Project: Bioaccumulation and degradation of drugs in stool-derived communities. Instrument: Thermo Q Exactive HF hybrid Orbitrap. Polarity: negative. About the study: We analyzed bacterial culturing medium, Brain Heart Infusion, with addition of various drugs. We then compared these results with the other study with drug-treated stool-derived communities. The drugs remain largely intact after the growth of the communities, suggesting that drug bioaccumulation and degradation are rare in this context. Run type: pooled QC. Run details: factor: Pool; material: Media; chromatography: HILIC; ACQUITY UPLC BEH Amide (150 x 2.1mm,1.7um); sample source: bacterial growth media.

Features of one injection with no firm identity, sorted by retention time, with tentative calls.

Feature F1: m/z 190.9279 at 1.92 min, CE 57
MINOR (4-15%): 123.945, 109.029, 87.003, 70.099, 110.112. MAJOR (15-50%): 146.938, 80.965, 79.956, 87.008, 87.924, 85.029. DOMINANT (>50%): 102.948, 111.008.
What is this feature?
Likely inorganic or metal-containing ion. The spectrum may be mixed.

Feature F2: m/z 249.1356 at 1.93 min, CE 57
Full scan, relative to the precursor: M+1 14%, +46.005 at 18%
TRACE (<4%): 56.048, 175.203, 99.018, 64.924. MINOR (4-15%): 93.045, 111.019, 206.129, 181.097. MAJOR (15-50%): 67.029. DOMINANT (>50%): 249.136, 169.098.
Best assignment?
[M-H]- of C12H18N4O2; a weak lead is Cyclo(histidyl-leucyl), CC(C)CC1NC(=O)C(Cc2cnc[nH]2)NC1=O or something close to it. Class: Carboxylic acids and derivatives.
Peaks:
m/z 249.136 C12H17N4O2- precursor
m/z 206.129 C11H16N3O- (loss of HNCO)
m/z 181.097 C9H13N2O2- (loss of C3H4N2)
m/z 169.098 C8H13N2O2- (loss of C4H4N2)
m/z 111.019 C4H3N2O2- (loss of C8H14N2)
m/z 93.045 C5H5N2- (loss of C7H12N2O2)
m/z 67.029 C3H3N2- (loss of C9H14N2O2)
Chance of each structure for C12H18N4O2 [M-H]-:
Cyclo(histidyl-leucyl), CC(C)CC1NC(=O)C(Cc2cnc[nH]2)NC1=O 67%
none of these 33%

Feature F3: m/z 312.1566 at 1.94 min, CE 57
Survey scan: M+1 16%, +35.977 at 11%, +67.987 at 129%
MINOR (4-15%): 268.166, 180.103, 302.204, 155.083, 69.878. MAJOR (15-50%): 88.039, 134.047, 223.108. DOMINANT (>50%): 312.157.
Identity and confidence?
Composition C14H22N3O5-; not identified further. A better scan would help confirm this.
Peaks:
m/z 312.157 C14H22N3O5- precursor
m/z 268.166 C13H22N3O3- (loss of CO2)
m/z 223.108 C11H15N2O3- (loss of C3H7NO2)
m/z 180.103 C10H14NO2- (loss of C4H8N2O3)
m/z 155.083 C7H11N2O2- (loss of C7H11NO3)
m/z 88.039 C3H6NO2-
